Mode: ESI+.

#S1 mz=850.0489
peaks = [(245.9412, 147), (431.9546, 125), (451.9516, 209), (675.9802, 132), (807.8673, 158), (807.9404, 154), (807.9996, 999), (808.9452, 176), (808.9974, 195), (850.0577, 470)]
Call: Mass differences fit C3H6 to 807.9996. tR 9.2 min.

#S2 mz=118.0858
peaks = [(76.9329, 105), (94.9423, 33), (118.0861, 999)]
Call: Best ion formula, uncertain: C5H12NO2+. A better scan would help confirm this. tR 10.2 min.

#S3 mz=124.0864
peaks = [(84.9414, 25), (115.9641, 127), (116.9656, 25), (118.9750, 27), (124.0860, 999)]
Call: Best ion formula, uncertain: C6H10N3+. tR 10.3 min.

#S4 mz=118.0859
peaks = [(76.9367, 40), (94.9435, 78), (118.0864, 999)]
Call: Best ion formula, uncertain: C5H12NO2+. A better scan would help confirm this. tR 10.7 min.

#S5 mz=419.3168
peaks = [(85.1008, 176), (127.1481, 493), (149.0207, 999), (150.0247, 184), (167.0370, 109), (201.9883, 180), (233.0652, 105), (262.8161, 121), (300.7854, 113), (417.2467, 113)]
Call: Ion C26H43O4+, likely [M+H]+ of C26H42O4; structure open. Some main peaks are unassigned, so the spectrum may be mixed. tR 10.0 min.

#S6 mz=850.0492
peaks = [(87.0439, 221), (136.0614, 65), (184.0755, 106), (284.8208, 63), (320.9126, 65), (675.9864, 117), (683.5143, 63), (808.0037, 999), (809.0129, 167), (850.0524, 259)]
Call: Mass differences fit C3H6 to 808.0037. tR 9.7 min.

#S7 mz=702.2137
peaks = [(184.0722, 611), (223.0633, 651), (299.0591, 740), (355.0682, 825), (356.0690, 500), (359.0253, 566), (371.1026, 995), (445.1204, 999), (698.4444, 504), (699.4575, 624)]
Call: Likely siloxane background ion. A better scan would help confirm this. tR 9.9 min.

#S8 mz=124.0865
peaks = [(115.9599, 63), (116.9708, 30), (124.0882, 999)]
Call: Best ion formula, uncertain: C6H10N3+. A better scan would help confirm this. tR 9.8 min.

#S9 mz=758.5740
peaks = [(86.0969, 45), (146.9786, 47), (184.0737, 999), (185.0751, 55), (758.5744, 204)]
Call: Ion C42H81NO8P+, likely [M+H]+ of C42H80NO8P; structure open. Class: Glycerophospholipids. tR 9.8 min.
Assigned peaks: 758.5744 = C42H81NO8P+ (precursor) | 184.0737 = C5H15NO4P+ | 86.0969 = C5H12N+

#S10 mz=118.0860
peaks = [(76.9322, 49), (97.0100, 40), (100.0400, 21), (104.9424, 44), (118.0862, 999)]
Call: Best ion formula, uncertain: C5H12NO2+. tR 9.7 min.

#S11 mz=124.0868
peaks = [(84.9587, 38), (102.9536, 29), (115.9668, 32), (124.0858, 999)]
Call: Ion C6H10N3+, likely [M+H]+ of C6H9N3; structure open. tR 10.4 min.

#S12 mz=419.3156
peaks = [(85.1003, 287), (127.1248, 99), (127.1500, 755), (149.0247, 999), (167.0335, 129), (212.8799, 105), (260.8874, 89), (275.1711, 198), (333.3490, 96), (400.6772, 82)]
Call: Tentatively Diisononyl phthalate, CC(C)CCCCCCOC(=O)c1ccccc1C(=O)OCCCCCCC(C)C or a related isomer (C26H42O4, [M+H]+). Class: Benzene and substituted derivatives. A better scan would help confirm this. tR 10.0 min.
Assigned peaks: 167.0335 = C8H7O4+ | 149.0247 = C8H5O3+ | 85.1003 = C6H13+
Chance of each structure for C26H42O4 [M+H]+: Diisononyl phthalate, CC(C)CCCCCCOC(=O)c1ccccc1C(=O)OCCCCCCC(C)C 0.39 | Bis(3,5,5-trimethylhexyl) phthalate, CC(CCOC(=O)c1ccccc1C(=O)OCCC(C)CC(C)(C)C)CC(C)(C)C 0.06 | Di(2,6-dimethyl-4-heptyl) phthalate, CC(C)CC(CC(C)C)OC(=O)c1ccccc1C(=O)OC(CC(C)C)CC(C)C 0.03 | bis(4,6-dimethylheptyl) benzene-1,2-dicarboxylate, CC(C)CC(C)CCCOC(=O)c1ccccc1C(=O)OCCCC(C)CC(C)C 0.03 | other 0.49

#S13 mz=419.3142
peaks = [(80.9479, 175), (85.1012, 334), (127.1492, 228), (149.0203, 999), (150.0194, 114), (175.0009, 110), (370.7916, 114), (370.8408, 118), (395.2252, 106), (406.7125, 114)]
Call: Ion C26H43O4+, likely [M+H]+ of C26H42O4; structure open. Some main peaks are unassigned, so the spectrum may be mixed. tR 10.1 min.

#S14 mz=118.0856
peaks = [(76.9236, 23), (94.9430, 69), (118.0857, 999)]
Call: Best ion formula, uncertain: C5H12NO2+. A better scan would help confirm this. tR 9.1 min.

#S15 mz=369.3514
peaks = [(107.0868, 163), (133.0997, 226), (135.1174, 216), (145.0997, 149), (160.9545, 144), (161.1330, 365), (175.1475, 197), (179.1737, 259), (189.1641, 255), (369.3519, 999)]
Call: Composition C27H45+; not identified further. A better scan would help confirm this. tR 11.4 min.

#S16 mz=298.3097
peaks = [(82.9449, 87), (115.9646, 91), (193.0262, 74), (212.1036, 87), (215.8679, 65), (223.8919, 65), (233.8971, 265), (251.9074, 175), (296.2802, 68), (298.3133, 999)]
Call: Best ion formula, uncertain: C19H40NO+. A better scan would help confirm this. tR 9.5 min.

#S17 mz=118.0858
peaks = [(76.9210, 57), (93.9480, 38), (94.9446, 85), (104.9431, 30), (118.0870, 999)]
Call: Best ion formula, uncertain: C5H12NO2+. tR 9.1 min.

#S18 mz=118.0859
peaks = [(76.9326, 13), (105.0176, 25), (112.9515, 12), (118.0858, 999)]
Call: Best ion formula, uncertain: C5H12NO2+. tR 9.7 min.

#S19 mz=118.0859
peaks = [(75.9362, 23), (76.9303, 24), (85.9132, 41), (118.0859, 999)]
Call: Best ion formula, uncertain: C5H12NO2+. tR 9.1 min.

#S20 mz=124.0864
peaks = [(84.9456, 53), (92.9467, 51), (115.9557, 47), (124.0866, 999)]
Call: Best ion formula, uncertain: C6H10N3+. tR 9.8 min.

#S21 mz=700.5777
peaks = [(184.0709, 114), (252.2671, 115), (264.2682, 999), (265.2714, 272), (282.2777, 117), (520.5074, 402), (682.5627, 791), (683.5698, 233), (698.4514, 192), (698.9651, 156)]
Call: Ion C40H78NO8+, likely [M+H]+ of C40H77NO8; structure open. tR 10.5 min.
Assigned peaks: 682.5627 = C40H76NO7+ | 520.5074 = C34H66NO2+ | 282.2777 = C18H36NO+ | 264.2682 = C18H34N+ | 252.2671 = C17H34N+

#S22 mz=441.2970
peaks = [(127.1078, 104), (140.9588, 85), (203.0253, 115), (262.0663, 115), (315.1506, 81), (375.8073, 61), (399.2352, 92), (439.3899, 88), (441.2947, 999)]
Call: Composition C26H42NaO4+; not identified further. This ion alone may not settle the call. tR 10.1 min.

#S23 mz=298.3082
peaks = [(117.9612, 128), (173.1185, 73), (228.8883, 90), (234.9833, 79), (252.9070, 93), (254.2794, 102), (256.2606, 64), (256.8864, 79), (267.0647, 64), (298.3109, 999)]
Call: Best ion formula, uncertain: C19H40NO+. A better scan would help confirm this. tR 9.5 min.

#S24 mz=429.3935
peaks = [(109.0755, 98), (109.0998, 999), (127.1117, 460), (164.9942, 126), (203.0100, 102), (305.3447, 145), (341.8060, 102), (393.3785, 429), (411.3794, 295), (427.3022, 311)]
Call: Best ion formula, uncertain: C26H53O4+. tR 9.1 min.

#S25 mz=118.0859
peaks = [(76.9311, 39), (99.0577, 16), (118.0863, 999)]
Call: Best ion formula, uncertain: C5H12NO2+. A better scan would help confirm this. tR 11.3 min.

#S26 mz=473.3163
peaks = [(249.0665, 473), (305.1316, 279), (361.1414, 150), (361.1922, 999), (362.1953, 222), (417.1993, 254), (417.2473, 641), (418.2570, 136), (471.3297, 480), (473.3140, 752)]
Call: Best ion formula, uncertain: C31H41N2O2+. Some main peaks are unassigned, so the spectrum may be mixed. tR 9.2 min.

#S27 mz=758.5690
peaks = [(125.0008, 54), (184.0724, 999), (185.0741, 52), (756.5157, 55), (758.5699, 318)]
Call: A weak lead: PC 34:2, C42H80NO8P, [M+H]+. tR 9.7 min.
Assigned peaks: 758.5699 = C42H81NO8P+ (precursor) | 184.0724 = C5H15NO4P+ | 125.0008 = C2H6O4P+

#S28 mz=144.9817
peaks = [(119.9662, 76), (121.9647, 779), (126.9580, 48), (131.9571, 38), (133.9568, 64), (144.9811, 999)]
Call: Composition C2H7ClO3P+; not identified further. tR 10.9 min.

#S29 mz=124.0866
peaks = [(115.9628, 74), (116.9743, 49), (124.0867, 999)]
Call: Best ion formula, uncertain: C6H10N3+. A better scan would help confirm this. tR 9.3 min.

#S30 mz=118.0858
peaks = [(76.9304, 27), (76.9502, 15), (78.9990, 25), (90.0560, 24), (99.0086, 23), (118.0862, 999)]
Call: Best ion formula, uncertain: C5H12NO2+. A better scan would help confirm this. tR 11.3 min.

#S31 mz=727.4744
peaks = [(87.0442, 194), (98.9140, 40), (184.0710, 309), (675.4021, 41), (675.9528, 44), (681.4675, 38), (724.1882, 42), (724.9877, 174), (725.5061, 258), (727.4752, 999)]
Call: Mass differences fit CH2O2 to 681.4675. tR 10.0 min.

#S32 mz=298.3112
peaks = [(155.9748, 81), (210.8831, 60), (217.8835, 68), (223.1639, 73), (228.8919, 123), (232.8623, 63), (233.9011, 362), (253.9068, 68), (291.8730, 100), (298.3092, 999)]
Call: Best ion formula, uncertain: C19H40NO+. tR 9.5 min.

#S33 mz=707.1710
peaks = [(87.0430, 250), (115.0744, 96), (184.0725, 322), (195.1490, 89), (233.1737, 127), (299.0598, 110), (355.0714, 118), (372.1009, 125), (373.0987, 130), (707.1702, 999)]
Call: Unassigned. tR 9.9 min.

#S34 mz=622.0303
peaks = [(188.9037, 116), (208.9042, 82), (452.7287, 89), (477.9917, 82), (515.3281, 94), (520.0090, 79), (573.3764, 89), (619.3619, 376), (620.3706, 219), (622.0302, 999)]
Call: Not annotated. tR 10.6 min.

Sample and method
Source: Mus musculus
Mass spectrometer: maXis
Material: fluid
Treatment: poly I:C, Streptococcus
Study: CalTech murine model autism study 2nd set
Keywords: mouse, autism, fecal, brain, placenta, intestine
